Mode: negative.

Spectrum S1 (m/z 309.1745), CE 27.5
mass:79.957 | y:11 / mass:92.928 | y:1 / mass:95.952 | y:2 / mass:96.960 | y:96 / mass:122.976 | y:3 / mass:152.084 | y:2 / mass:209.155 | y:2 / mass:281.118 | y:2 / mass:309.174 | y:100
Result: Likely C12-ae1s (tentative), CCCCCCCCCCCCOCCOS(=O)(=O)O or a close isomer (C14H30O5S, [M-H]-). Class: Organic sulfuric acids and derivatives.
Possible structures for C14H30O5S [M-H]- (probability): C12-ae1s (tentative), CCCCCCCCCCCCOCCOS(=O)(=O)O, p=81%; not listed, p=19%
Peaks: 96.960: HO4S-; 309.174: C14H29O5S- precursor

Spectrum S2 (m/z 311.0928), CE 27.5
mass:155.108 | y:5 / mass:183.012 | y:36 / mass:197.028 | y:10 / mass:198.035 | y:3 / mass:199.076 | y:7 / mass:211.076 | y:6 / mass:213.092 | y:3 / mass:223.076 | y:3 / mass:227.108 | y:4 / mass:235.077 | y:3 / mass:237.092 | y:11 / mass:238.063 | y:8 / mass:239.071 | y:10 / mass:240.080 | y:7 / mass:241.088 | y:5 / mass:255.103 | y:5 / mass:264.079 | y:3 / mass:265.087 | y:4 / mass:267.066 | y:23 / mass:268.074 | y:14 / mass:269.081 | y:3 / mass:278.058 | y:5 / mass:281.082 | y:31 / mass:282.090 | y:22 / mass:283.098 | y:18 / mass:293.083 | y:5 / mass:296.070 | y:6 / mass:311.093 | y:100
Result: Composition C18H15O5-; not identified further.
Peaks: 199.076: C13H11O2- loss of C5H4O3; 211.076: C14H11O2- loss of C4H4O3; 213.092: C14H13O2- loss of C4H2O3; 223.076: C15H11O2- loss of C3H4O3; 227.108: C15H15O2- loss of C3O3; 235.077: C16H11O2- loss of C2H4O3; 237.092: C16H13O2- loss of C2H2O3; 238.063: C15H10O3-•; 239.071: C15H11O3- loss of C3H4O2; 240.080: C15H12O3-•; 241.088: C15H13O3- loss of C3H2O2; 255.103: C16H15O3- loss of C2O2; 265.087: C17H13O3- loss of CH2O2; 267.066: C16H11O4- loss of C2H4O; 268.074: C16H12O4-•; 278.058: C17H10O4-•; 281.082: C17H13O4- loss of CH2O; 282.090: C17H14O4-•; 283.098: C17H15O4- loss of CO; 293.083: C18H13O4- loss of H2O; 296.070: C17H12O5-•; 311.093: C18H15O5- precursor

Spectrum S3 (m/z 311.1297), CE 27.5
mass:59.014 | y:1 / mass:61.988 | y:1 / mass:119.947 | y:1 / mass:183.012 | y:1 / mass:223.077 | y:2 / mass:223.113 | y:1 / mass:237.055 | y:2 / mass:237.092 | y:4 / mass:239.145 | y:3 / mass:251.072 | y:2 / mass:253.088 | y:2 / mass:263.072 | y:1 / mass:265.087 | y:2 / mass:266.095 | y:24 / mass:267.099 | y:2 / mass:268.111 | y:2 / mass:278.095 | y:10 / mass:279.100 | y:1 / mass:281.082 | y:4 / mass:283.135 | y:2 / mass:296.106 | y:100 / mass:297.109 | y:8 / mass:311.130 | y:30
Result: Tentative formulas, best first: C19H19O4- (79% of fragment height).

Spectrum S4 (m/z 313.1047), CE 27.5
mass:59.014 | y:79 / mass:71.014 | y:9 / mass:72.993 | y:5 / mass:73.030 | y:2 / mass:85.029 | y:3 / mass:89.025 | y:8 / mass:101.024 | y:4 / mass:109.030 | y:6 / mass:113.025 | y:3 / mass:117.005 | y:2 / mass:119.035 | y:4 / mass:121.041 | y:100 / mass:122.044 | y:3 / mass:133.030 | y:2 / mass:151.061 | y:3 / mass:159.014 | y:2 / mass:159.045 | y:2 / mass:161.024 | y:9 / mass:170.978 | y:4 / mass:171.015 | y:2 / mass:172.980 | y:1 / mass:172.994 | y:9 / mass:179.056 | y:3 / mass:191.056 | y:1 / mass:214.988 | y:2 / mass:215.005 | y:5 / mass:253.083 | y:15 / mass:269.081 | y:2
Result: Neutral losses: C2H4O2 to 253.083. Fragments with one fitting formula: 109.030 C6H5O2-, 89.025 C3H5O3-, 72.993 C2HO3-, 71.014 C3H3O2-, 59.014 C2H3O2-. Tentative formulas, best first: C13H17N2O7- (77% of fragment height).

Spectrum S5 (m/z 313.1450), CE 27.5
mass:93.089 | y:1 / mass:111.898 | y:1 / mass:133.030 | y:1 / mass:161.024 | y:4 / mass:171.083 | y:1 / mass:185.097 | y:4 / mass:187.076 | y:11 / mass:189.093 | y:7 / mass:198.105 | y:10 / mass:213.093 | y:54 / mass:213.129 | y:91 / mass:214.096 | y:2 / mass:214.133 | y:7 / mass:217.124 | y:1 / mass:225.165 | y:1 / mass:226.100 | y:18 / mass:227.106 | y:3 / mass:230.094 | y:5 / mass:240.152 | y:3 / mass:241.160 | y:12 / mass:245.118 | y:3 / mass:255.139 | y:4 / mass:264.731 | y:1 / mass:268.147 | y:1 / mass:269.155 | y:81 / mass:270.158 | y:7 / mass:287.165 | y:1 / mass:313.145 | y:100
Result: Best ion formula, uncertain: C19H21O4-.
Peaks: 161.024: C9H5O3- loss of C10H16O; 185.097: C13H13O- loss of C6H8O3; 187.076: C12H11O2- loss of C7H10O2; 189.093: C12H13O2- loss of C7H8O2; 198.105: C14H14O-•; 213.093: C14H13O2- loss of C5H8O2; 213.129: C15H17O- loss of C4H4O3; 226.100: C15H14O2-•; 241.160: C17H21O- loss of C2O3; 255.139: C17H19O2- loss of C2H2O2; 269.155: C18H21O2- loss of CO2; 313.145: C19H21O4- precursor

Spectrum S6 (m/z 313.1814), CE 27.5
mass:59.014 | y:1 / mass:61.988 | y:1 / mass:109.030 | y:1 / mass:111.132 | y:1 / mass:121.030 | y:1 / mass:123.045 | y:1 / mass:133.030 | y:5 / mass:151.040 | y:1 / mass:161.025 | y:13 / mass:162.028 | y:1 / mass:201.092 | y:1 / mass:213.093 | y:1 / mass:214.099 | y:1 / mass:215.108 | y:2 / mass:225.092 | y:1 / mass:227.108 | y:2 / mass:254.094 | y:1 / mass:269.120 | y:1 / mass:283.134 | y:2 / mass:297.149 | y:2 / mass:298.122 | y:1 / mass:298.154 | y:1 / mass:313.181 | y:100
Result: Best ion formula, uncertain: C20H25O3-.
Peaks: 59.014: C2H3O2-; 109.030: C6H5O2-; 121.030: C7H5O2- loss of C13H20O; 123.045: C7H7O2- loss of C13H18O; 133.030: C8H5O2- loss of C12H20O; 151.040: C8H7O3- loss of C12H18; 161.025: C9H5O3- loss of C11H20; 213.093: C14H13O2- loss of C6H12O; 215.108: C14H15O2- loss of C6H10O; 225.092: C15H13O2- loss of C5H12O; 227.108: C15H15O2- loss of C5H10O; 283.134: C18H19O3- loss of C2H6; 297.149: C19H21O3- loss of CH4; 313.181: C20H25O3- precursor

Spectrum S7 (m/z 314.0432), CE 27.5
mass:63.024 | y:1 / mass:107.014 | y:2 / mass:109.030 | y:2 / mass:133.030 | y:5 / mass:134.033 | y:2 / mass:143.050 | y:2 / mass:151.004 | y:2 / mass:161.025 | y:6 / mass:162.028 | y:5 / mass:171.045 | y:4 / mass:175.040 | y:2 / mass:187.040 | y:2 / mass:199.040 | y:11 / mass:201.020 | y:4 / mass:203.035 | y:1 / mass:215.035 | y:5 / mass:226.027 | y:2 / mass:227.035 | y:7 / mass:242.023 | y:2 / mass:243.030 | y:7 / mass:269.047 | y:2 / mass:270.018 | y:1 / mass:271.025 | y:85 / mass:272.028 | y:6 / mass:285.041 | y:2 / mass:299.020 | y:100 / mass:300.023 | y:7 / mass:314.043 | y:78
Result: Tentative formulas, best first: C12H13NO7P- (87% of fragment height). The first would be C12H14NO7P as [M-H]-. Assuming C12H13NO7P-: main product ions: 215.035 C12H7O4-, 171.045 C11H7O2-, 161.025 C9H5O3-, 133.030 C8H5O2-.

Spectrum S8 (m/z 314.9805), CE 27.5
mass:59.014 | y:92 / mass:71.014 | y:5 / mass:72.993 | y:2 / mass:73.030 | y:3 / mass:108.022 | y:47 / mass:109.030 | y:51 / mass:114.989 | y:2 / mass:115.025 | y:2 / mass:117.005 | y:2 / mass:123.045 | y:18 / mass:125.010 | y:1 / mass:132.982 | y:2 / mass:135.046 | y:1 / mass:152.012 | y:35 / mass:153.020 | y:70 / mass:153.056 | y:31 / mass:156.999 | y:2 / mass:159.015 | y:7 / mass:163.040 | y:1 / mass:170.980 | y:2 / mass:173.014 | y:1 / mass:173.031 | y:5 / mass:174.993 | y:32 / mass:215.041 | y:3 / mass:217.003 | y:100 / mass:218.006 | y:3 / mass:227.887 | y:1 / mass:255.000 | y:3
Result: Neutral losses: H3PO4 to 217.003. Fragments with one fitting formula: 109.030 C6H5O2-, 59.014 C2H3O2-.

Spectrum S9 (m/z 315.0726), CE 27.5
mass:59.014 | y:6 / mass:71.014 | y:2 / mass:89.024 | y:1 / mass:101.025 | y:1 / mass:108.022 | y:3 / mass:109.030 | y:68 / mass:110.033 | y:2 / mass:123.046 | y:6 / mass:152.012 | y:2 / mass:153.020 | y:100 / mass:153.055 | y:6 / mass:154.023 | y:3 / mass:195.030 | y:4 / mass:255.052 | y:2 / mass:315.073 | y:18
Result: [M-H]- of C13H16O9; a weak lead is 2,3-dihydroxybenzoic acid 3-O-glucoside, O=C(O)c1cccc(OC2OC(CO)C(O)C(O)C2O)c1O or something close to it. Class: Organooxygen compounds.
Possible structures for C13H16O9 [M-H]- (probability): 2,3-dihydroxybenzoic acid 3-O-glucoside, O=C(O)c1cccc(OC2OC(CO)C(O)C(O)C2O)c1O, p=18%; Protocatechuic acid 3-glucoside, O=C(O)c1ccc(O)c(OC2OC(CO)C(O)C(O)C2O)c1, p=9%; Protocatechuic acid 4-O-beta-glucoside, O=C(O)c1ccc(OC2OC(CO)C(O)C(O)C2O)c(O)c1, p=6%; not listed, p=67%
Peaks: 59.014: C2H3O2-; 109.030: C6H5O2-; 123.046: C7H7O2- loss of C6H8O7; 153.020: C7H5O4- loss of C6H10O5; 153.055: C8H9O3- loss of C5H6O6; 195.030: C9H7O5- loss of C4H8O4; 315.073: C13H15O9- precursor

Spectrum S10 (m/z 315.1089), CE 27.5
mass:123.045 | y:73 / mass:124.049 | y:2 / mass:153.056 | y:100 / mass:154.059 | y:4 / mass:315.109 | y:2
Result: [M-H]- of C14H20O8; a weak lead is Cimidahurinine, OCCc1ccc(O)c(OC2OC(CO)C(O)C(O)C2O)c1 or something close to it. Class: Organooxygen compounds.
Possible structures for C14H20O8 [M-H]- (probability): 2-Hydroxy-4-(2-hydroxyethyl)phenyl-beta-D-glucopyranoside, OCCc1ccc(OC2OC(CO)C(O)C(O)C2O)c(O)c1, p=10%; Cimidahurinine, OCCc1ccc(O)c(OC2OC(CO)C(O)C(O)C2O)c1, p=5%; not listed, p=85%
Peaks: 123.045: C7H7O2- loss of C7H12O6; 153.056: C8H9O3- loss of C6H10O5; 315.109: C14H19O8- precursor

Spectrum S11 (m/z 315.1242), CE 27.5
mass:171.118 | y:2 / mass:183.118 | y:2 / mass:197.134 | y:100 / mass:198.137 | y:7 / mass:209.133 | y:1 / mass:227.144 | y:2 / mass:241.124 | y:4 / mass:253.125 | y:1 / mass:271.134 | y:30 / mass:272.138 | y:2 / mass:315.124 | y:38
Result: Best ion formula, uncertain: C18H19O5-.
Peaks: 197.134: C15H17- loss of C3H2O5; 241.124: C16H17O2- loss of C2H2O3; 271.134: C17H19O3- loss of CO2; 315.124: C18H19O5- precursor

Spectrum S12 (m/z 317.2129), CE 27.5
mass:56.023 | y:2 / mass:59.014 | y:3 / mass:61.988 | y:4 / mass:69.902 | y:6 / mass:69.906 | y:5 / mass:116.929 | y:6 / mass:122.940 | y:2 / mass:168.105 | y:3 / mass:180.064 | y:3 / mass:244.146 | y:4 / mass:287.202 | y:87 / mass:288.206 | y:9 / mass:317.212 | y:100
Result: Neutral losses: CH2O to 287.202. Tentative formulas, best first: C20H29O3- (41% of fragment height).

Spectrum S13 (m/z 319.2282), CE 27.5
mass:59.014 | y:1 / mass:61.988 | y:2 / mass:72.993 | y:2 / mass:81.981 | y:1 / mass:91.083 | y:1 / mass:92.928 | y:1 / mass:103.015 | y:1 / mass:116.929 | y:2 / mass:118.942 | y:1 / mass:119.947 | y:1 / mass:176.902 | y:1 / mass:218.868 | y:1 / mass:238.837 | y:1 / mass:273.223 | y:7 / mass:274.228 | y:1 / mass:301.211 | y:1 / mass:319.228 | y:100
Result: Composition C20H31O3-; not identified further.

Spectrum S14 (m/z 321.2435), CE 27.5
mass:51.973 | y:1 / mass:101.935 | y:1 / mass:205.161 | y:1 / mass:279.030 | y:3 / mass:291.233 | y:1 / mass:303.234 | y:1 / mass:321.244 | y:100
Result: C20H33O3-; most likely C20H34O3 as [M-H]-. No structure assigned.

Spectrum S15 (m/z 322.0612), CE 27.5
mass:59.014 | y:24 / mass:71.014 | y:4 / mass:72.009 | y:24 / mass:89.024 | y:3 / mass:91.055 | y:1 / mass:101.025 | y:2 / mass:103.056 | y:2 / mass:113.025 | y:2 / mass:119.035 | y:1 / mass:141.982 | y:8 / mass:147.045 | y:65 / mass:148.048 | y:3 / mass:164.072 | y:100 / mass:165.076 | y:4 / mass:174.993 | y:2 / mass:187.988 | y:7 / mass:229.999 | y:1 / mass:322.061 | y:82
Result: Fragments with one fitting formula: 72.009 C2H2NO2-, 59.014 C2H3O2-. Tentative formulas, best first: C11H18NO6P2- (93% of fragment height).

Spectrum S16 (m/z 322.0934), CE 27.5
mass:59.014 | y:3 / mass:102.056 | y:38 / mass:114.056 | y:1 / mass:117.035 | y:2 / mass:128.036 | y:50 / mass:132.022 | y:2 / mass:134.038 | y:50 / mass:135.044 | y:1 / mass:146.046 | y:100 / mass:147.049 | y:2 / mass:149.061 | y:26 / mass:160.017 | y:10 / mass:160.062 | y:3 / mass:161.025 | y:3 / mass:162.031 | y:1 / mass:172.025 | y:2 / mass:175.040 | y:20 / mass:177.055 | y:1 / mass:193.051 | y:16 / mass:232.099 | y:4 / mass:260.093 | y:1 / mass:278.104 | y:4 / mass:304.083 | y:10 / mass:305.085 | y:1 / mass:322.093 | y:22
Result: [M-H]- of C15H17NO7; best candidate, uncertain: COc1cc(C=CC(=O)NC(CCC(=O)O)C(=O)O)ccc1O. Class: Carboxylic acids and derivatives.
Possible structures for C15H17NO7 [M-H]- (probability): COc1cc(C=CC(=O)NC(CCC(=O)O)C(=O)O)ccc1O, p=63%; not listed, p=37%
Peaks: 102.056: C4H8NO2-; 128.036: C5H6NO3- loss of C10H10O4; 134.038: C8H6O2-•; 146.046: C5H8NO4- loss of C10H8O3; 149.061: C9H9O2- loss of C6H7NO5; 175.040: C10H7O3- loss of C5H9NO4; 193.051: C10H9O4- loss of C5H7NO3; 232.099: C13H14NO3- loss of C2H2O4; 304.083: C15H14NO6- loss of H2O; 322.093: C15H16NO7- precursor

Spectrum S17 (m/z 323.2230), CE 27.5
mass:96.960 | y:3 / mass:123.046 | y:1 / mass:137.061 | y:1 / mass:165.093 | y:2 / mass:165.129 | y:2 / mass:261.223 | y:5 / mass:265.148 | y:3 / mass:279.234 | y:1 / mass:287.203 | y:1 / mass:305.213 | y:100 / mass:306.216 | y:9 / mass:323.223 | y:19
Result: Neutral losses: H2O to 305.213. Tentative formulas, best first: C19H31O4- (56% of fragment height). The first would be C19H32O4 as [M-H]-. Assuming C19H31O4-: assigned ions: 305.213 C19H29O3-, 261.223 C18H29O-.

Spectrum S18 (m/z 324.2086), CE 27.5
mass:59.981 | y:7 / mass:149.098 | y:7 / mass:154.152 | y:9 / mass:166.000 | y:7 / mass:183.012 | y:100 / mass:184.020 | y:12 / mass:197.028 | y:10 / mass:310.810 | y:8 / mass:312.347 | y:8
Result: Likely copper adduct ion: CuC16H37O2-.

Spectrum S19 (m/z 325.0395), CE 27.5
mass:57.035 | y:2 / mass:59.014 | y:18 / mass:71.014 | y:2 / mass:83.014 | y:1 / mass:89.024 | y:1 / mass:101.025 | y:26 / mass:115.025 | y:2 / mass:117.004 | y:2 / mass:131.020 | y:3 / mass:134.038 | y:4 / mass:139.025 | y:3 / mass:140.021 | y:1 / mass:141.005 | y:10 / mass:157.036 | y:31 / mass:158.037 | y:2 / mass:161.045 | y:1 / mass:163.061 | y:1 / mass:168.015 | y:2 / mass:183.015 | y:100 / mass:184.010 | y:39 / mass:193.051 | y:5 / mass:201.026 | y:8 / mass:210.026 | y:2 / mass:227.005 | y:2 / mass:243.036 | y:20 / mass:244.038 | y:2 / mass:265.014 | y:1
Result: Fragments with one fitting formula: 101.025 C4H5O3-, 59.014 C2H3O2-.
